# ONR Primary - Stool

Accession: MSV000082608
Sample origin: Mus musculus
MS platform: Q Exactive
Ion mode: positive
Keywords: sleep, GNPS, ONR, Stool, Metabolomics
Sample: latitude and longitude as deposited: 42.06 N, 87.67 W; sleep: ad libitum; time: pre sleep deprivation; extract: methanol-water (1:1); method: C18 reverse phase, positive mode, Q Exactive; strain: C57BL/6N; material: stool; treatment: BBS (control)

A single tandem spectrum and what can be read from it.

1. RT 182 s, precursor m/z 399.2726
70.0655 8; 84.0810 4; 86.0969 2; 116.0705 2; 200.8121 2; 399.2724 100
By mass alone: 116.0705 C5H10NO2+, 86.0969 C5H12N+, 84.0810 C5H10N+, 70.0655 C4H8N+. Formula: undetermined. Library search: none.
